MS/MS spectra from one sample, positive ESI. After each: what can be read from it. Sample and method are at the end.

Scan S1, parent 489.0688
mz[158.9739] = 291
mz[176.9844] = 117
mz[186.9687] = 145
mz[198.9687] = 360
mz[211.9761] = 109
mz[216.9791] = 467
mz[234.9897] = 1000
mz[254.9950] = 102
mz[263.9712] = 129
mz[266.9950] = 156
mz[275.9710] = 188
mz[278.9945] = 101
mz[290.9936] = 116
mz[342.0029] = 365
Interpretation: Likely inorganic or metal-containing ion. Confidence 0.80. Observed at 0.9 min.

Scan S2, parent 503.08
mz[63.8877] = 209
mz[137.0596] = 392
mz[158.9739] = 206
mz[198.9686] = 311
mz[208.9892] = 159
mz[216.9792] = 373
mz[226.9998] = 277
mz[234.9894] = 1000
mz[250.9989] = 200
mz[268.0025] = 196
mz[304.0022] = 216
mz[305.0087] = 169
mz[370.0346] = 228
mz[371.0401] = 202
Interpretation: Formula: undetermined. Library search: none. Observed at 1.1 min.

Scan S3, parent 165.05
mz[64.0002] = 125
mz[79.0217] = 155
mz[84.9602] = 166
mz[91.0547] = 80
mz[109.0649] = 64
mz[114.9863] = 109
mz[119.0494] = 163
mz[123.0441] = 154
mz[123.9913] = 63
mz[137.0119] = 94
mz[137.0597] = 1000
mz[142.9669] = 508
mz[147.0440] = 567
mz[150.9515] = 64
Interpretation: By mass alone: 91.0547 C7H7+. Formula: undetermined. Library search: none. Observed at 1.1 min.

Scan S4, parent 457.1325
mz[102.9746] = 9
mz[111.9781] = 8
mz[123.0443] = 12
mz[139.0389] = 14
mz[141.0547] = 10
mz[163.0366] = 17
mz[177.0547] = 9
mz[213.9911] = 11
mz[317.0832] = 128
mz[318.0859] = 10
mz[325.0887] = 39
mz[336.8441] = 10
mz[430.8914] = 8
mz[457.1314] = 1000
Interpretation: By mass alone: 141.0547 C7H9O3+, 139.0389 C7H7O3+, 123.0443 C7H7O2+. Formula: undetermined. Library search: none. Observed at 1.1 min.

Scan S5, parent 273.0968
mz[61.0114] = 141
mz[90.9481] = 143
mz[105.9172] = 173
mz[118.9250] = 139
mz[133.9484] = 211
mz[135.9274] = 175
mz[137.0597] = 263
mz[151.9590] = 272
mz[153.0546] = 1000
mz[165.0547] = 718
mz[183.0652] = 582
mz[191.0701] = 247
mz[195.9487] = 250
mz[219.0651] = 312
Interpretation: By mass alone: 153.0546 C8H9O3+. Formula: undetermined. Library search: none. Observed at 1.1 min.

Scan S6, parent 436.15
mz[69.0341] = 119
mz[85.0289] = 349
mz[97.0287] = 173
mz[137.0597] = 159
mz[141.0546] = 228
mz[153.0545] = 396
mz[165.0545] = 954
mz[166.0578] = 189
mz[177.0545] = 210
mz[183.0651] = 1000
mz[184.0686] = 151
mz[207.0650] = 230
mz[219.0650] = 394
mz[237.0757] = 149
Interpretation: By mass alone: 153.0545 C8H9O3+, 141.0546 C7H9O3+, 97.0287 C5H5O2+, 85.0289 C4H5O2+, 69.0341 C4H5O+. Formula: undetermined. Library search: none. Observed at 1.1 min.

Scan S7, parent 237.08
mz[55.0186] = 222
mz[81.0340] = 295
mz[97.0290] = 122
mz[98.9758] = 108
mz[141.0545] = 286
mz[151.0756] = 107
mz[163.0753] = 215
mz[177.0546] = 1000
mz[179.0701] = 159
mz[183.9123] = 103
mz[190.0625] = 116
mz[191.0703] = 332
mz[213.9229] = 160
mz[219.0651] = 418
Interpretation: By mass alone: 81.0340 C5H5O+. Formula: undetermined. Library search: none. Observed at 1.1 min.

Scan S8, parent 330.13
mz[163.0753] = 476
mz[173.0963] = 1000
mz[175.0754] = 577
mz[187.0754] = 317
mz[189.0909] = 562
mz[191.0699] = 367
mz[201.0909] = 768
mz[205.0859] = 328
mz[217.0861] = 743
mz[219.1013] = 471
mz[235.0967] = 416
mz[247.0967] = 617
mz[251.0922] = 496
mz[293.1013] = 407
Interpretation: Formula: undetermined. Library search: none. Observed at 1.1 min.

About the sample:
Organism or sample type: Euphorbiaceae
MS platform: Q-Exactive Plus
Preparation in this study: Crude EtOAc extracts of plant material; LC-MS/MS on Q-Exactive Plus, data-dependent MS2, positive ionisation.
Method: Q-Exactive Plus, ddMS2, positive mode
Extract: ethyl acetate
Setting: New Caledonia
Material: plant crude extract
Dataset: New Caledonian Euphorbiaceae part2
